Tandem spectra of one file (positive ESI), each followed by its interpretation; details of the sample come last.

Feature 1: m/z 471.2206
peakList = [(471.2179, 1.000, "precursor"), (333.0792, 0.771, "C11H18NaO10+"), (335.0949, 0.392, "C11H20NaO10+"), (345.1815, 0.109), (346.1852, 0.102), (275.0750, 0.059), (299.1482, 0.055, "C15H23O6+"), (86.0963, 0.047), (351.9392, 0.047), (261.2693, 0.044)]
Call: Likely formula C21H36O10 ([M+Na]+, ion C21H36NaO10+). It comes off at 167 s.
Structure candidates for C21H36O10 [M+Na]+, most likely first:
  Linalyl beta-vicianoside, C=CC(C)(CCC=C(C)C)OC1OC(COC2OCC(O)C(O)C2O)C(O)C(O)C1O: 30%
  C=CC(C)(CCC=C(C)C)OC1OC(COC2OC(CO)C(O)C2O)C(O)C(O)C1O: 28%
  CC(C)=CCCC(C)=CCOC1OC(COC2OC(CO)C(O)C2O)C(O)C(O)C1O: 8%
  C=CC(C)(CCC=C(C)C)OC1OC(COC2OCC(O)(CO)C2O)C(O)C(O)C1O: 3%
  none of these: 31%

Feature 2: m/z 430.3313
peakList = [(430.3300, 1.000, "precursor"), (89.0598, 0.573), (73.0288, 0.254, "C3H5O2+"), (133.0859, 0.234), (128.0707, 0.126, "C6H10NO2+"), (80.0548, 0.103), (177.1116, 0.088), (87.0439, 0.084, "C4H7O2+"), (102.0673, 0.084), (124.0807, 0.066)]
Call: Likely formula C27H43NO3 ([M+H]+, ion C27H44NO3+). A better scan would help confirm this. It comes off at 175 s.

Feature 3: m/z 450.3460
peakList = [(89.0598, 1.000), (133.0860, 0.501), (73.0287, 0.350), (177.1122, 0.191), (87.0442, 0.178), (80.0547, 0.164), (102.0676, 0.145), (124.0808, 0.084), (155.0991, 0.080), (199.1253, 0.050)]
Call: Fragments with one fitting formula: 133.0860 C6H13O3+, 89.0598 C4H9O2+, 87.0442 C4H7O2+, 73.0287 C3H5O2+. It comes off at 176 s.

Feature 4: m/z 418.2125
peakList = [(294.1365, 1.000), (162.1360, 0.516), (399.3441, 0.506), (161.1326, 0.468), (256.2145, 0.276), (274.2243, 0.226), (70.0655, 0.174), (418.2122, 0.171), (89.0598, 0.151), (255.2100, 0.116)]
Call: Fragments with one fitting formula: 161.1326 C12H17+, 89.0598 C4H9O2+, 70.0655 C4H8N+. It comes off at 176 s.

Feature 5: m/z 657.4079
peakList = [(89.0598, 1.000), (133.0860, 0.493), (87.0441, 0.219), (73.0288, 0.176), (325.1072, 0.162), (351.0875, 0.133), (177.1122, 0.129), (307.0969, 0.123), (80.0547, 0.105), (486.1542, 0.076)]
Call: Fragments with one fitting formula: 133.0860 C6H13O3+, 89.0598 C4H9O2+, 87.0441 C4H7O2+, 73.0288 C3H5O2+. It comes off at 178 s.

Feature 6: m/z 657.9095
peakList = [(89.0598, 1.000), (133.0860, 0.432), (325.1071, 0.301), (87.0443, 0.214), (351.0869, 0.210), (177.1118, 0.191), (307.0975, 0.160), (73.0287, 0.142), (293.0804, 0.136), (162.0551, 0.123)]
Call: Fragments with one fitting formula: 133.0860 C6H13O3+, 89.0598 C4H9O2+, 87.0443 C4H7O2+, 73.0287 C3H5O2+. It comes off at 178 s.

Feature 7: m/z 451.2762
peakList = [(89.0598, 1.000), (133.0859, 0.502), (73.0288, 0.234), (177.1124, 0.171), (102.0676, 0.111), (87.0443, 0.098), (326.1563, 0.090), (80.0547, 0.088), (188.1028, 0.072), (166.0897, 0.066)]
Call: Fragments with one fitting formula: 133.0859 C6H13O3+, 89.0598 C4H9O2+, 87.0443 C4H7O2+, 73.0288 C3H5O2+. Formula candidates: C19H39N4O8+ (72% of fragment height). It comes off at 179 s.

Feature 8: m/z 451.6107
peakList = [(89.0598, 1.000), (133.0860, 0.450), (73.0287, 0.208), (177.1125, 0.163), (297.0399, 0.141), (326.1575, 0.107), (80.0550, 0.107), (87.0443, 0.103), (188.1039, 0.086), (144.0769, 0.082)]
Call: Fragments with one fitting formula: 144.0769 C5H10N3O2+, 133.0860 C6H13O3+, 89.0598 C4H9O2+, 87.0443 C4H7O2+, 73.0287 C3H5O2+. It comes off at 179 s.

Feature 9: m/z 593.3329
peakList = [(344.1732, 1.000, "C19H24N2O4+•"), (593.3332, 0.551, "precursor"), (343.1652, 0.491, "C19H23N2O4+"), (285.1600, 0.327, "C17H21N2O2+"), (468.2494, 0.151, "C26H34N3O5+"), (164.0707, 0.094, "C9H10NO2+"), (271.1429, 0.091), (469.2589, 0.073, "C28H37O6+"), (212.1309, 0.063), (225.1383, 0.057, "C15H17N2+")]
Call: Likely formula C33H44N4O6 ([M+H]+, ion C33H45N4O6+). Likely class: Tetrapyrroles and derivatives. It comes off at 180 s.
Structure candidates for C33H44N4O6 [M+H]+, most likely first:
  CCC1=C(C)C(CC2=NC(=Cc3[nH]c(CC4NC(=O)C(C)C4CC)c(C)c3CCC(=O)O)C(CCC(=O)O)=C2C)NC1=O (in silico): 17%
  none of these: 83%

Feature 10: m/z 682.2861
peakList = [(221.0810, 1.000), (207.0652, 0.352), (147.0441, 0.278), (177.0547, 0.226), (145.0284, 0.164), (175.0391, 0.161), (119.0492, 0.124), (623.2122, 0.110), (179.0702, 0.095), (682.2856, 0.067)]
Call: Neutral losses: C3H9N to 623.2122. Formula candidates: C36H44NO12+ (100% of fragment height). Under C36H44NO12+: main product ions: 623.2122 C33H35O12+, 221.0810 C12H13O4+, 207.0652 C11H11O4+, 179.0702 C10H11O3+, 177.0547 C10H9O3+, 175.0391 C10H7O3+, 147.0441 C9H7O2+, 145.0284 C9H5O2+, 119.0492 C8H7O+. It comes off at 181 s.

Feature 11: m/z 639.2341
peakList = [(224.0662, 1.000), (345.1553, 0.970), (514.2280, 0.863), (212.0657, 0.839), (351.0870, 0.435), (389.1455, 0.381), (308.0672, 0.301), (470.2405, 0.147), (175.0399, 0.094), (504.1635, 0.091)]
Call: Best ion formula, uncertain: C36H35N2O9+. A better scan would help confirm this. It comes off at 184 s.

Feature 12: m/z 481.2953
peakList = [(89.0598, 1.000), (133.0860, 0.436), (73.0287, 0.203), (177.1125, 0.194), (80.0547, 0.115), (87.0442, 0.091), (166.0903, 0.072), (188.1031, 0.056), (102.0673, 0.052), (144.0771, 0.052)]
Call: Fragments with one fitting formula: 144.0771 C5H10N3O2+, 133.0860 C6H13O3+, 89.0598 C4H9O2+, 87.0442 C4H7O2+, 73.0287 C3H5O2+. It comes off at 184 s.

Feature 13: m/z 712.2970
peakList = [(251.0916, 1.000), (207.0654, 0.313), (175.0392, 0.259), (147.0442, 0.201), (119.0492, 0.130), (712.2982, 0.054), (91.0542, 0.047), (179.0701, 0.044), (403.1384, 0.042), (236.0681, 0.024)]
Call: Formula candidates: C37H46NO13+ (89% of fragment height). Under C37H46NO13+: main product ions: 403.1384 C21H23O8+, 251.0916 C13H15O5+, 207.0654 C11H11O4+, 179.0701 C10H11O3+, 175.0392 C10H7O3+, 147.0442 C9H7O2+, 119.0492 C8H7O+, 91.0542 C7H7+. It comes off at 186 s.

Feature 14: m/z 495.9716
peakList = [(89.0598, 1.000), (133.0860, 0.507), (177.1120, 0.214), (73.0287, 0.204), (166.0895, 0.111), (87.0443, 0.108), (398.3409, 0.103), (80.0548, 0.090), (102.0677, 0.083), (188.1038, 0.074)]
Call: Fragments with one fitting formula: 133.0860 C6H13O3+, 89.0598 C4H9O2+, 87.0443 C4H7O2+, 73.0287 C3H5O2+. It comes off at 187 s.

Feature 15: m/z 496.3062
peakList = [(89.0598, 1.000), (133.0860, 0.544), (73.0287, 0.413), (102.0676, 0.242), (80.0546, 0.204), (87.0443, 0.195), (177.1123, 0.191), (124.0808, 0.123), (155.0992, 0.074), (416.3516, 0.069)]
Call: Fragments with one fitting formula: 133.0860 C6H13O3+, 89.0598 C4H9O2+, 87.0443 C4H7O2+, 73.0287 C3H5O2+. It comes off at 187 s.

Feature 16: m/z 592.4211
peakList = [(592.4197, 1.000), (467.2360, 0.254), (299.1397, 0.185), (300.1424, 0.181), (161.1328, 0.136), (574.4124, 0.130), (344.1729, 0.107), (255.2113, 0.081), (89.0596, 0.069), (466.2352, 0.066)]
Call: Best ion formula, uncertain: C34H58NO7+. It comes off at 188 s.

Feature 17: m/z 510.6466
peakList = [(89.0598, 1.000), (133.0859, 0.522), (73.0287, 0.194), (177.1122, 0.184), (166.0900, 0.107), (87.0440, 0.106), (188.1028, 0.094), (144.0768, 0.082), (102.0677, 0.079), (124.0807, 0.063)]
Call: Fragments with one fitting formula: 144.0768 C5H10N3O2+, 133.0859 C6H13O3+, 89.0598 C4H9O2+, 87.0440 C4H7O2+, 73.0287 C3H5O2+. It comes off at 189 s.

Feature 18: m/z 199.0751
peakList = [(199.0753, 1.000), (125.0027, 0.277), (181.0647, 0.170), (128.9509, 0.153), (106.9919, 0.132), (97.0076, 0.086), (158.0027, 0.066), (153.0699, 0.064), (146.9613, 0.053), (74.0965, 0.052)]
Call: Best ion formula, uncertain: C13H11O2+. It comes off at 190 s.

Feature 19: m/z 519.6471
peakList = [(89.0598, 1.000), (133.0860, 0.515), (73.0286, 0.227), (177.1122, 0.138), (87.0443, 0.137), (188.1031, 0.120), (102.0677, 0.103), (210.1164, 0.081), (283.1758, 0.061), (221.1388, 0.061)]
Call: Fragments with one fitting formula: 133.0860 C6H13O3+, 89.0598 C4H9O2+, 87.0443 C4H7O2+, 73.0286 C3H5O2+. It comes off at 191 s.

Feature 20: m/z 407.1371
peakList = [(286.0266, 1.000), (318.0529, 0.386, "C16H13ClNO4+"), (258.0318, 0.379, "C14H9ClNO2+"), (407.1379, 0.189, "precursor"), (346.0845, 0.170, "C18H17ClNO4+"), (364.0951, 0.121, "C18H19ClNO5+"), (230.0364, 0.047, "C13H9ClNO+"), (362.0790, 0.017), (258.0040, 0.016), (314.0568, 0.015)]
Call: Ion formula C20H24ClN2O5+; adduct and structure open. Likely class: Pyridines and derivatives. It comes off at 191 s.

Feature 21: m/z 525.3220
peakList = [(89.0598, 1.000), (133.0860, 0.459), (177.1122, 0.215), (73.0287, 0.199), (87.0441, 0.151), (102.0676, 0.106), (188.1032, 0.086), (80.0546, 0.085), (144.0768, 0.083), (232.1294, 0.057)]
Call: Fragments with one fitting formula: 144.0768 C5H10N3O2+, 133.0860 C6H13O3+, 89.0598 C4H9O2+, 87.0441 C4H7O2+, 73.0287 C3H5O2+. It comes off at 192 s.

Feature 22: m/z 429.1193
peakList = [(429.1186, 1.000, "precursor"), (133.1014, 0.207, "C10H13+"), (107.0861, 0.062, "C8H11+"), (123.1256, 0.053)]
Call: Likely Amlodipine metabolite M9, CCOC(=O)c1c(COCCN)nc(C)c(C(=O)OC)c1-c1ccccc1Cl (C20H23ClN2O5, [M+Na]+). Likely class: Pyridines and derivatives. This ion alone may not settle the call. It comes off at 192 s.

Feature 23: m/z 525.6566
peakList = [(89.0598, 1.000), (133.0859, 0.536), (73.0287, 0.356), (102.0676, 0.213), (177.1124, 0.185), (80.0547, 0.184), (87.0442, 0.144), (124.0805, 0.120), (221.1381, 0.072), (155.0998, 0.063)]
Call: Fragments with one fitting formula: 133.0859 C6H13O3+, 89.0598 C4H9O2+, 87.0442 C4H7O2+, 73.0287 C3H5O2+. It comes off at 192 s.

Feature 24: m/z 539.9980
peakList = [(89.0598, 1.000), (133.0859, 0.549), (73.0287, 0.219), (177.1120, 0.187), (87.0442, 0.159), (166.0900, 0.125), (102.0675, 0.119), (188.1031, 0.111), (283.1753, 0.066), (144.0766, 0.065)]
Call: Fragments with one fitting formula: 144.0766 C5H10N3O2+, 133.0859 C6H13O3+, 89.0598 C4H9O2+, 87.0442 C4H7O2+, 73.0287 C3H5O2+. It comes off at 194 s.

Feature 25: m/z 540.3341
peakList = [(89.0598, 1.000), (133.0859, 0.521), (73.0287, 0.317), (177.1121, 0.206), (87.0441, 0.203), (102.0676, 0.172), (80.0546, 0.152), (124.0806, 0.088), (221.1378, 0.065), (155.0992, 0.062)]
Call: Fragments with one fitting formula: 133.0859 C6H13O3+, 89.0598 C4H9O2+, 87.0441 C4H7O2+, 73.0287 C3H5O2+. It comes off at 194 s.

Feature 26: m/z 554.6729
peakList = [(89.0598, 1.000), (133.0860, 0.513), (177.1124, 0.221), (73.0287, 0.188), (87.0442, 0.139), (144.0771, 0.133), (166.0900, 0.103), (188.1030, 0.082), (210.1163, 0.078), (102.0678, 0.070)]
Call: Fragments with one fitting formula: 144.0771 C5H10N3O2+, 133.0860 C6H13O3+, 89.0598 C4H9O2+, 87.0442 C4H7O2+, 73.0287 C3H5O2+. It comes off at 196 s.

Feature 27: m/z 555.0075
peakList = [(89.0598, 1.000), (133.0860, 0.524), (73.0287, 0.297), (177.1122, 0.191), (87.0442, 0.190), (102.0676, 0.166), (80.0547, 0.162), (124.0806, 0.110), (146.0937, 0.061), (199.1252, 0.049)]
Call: Fragments with one fitting formula: 133.0860 C6H13O3+, 89.0598 C4H9O2+, 87.0442 C4H7O2+, 73.0287 C3H5O2+. It comes off at 196 s.

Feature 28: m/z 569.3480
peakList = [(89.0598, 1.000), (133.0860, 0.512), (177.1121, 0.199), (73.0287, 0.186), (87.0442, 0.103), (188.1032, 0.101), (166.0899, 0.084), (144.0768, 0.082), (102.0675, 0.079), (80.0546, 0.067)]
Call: Fragments with one fitting formula: 144.0768 C5H10N3O2+, 133.0860 C6H13O3+, 89.0598 C4H9O2+, 87.0442 C4H7O2+, 73.0287 C3H5O2+. It comes off at 197 s.

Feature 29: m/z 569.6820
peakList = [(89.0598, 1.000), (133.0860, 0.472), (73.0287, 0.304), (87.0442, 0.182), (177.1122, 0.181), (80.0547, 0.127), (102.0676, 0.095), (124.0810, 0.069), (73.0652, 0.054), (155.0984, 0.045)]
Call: Fragments with one fitting formula: 133.0860 C6H13O3+, 89.0598 C4H9O2+, 87.0442 C4H7O2+, 73.0652 C4H9O+, 73.0287 C3H5O2+. It comes off at 198 s.

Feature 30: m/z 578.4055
peakList = [(89.0598, 1.000), (578.4058, 0.908, "precursor"), (133.0860, 0.517), (73.0287, 0.192, "C3H5O2+"), (177.1120, 0.173), (161.1323, 0.161, "C12H17+"), (87.0441, 0.149, "C4H7O2+"), (255.2106, 0.117, "C19H27+"), (560.3940, 0.096, "C33H54NO6+"), (102.0674, 0.090)]
Call: Best ion formula, uncertain: C33H56NO7+. A better scan would help confirm this. It comes off at 198 s.

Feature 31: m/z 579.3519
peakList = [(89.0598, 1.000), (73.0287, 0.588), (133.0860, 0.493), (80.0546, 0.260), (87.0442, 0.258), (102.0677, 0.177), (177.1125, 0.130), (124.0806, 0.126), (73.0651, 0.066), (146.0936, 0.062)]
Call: Fragments with one fitting formula: 133.0860 C6H13O3+, 89.0598 C4H9O2+, 87.0442 C4H7O2+, 73.0651 C4H9O+, 73.0287 C3H5O2+. Formula candidates: C32H51O9+ (76% of fragment height). It comes off at 199 s.

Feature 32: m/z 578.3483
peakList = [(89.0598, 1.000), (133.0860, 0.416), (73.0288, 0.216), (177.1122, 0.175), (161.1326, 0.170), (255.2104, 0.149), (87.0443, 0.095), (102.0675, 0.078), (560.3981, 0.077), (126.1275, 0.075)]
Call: Fragments with one fitting formula: 161.1326 C12H17+, 133.0860 C6H13O3+, 126.1275 C8H16N+, 89.0598 C4H9O2+, 87.0443 C4H7O2+, 73.0288 C3H5O2+. It comes off at 199 s.

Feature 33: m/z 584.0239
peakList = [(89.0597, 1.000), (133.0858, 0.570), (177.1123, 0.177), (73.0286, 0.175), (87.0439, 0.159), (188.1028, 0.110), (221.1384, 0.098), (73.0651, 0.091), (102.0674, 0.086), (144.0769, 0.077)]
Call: Fragments with one fitting formula: 144.0769 C5H10N3O2+, 133.0858 C6H13O3+, 89.0597 C4H9O2+, 87.0439 C4H7O2+, 73.0651 C4H9O+, 73.0286 C3H5O2+. It comes off at 200 s.

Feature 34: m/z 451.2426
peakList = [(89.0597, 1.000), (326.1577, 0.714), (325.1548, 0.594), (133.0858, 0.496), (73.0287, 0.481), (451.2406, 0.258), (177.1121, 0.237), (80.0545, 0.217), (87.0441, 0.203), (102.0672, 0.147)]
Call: Fragments with one fitting formula: 133.0858 C6H13O3+, 89.0597 C4H9O2+, 87.0441 C4H7O2+, 73.0287 C3H5O2+. It comes off at 200 s.

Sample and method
The study covers: Homo sapiens, Solanum lycopersicum
Mass spectrometer: Q Exactive
Group: mixture percent fecal 1_fecal 2_tomato_serum: 20_20_40_20
Method: C18-polar chromatography, positive mode, Q Exactive
Extract: 70/30 methanol/water, SPE
Material: mixture of extracts
Title: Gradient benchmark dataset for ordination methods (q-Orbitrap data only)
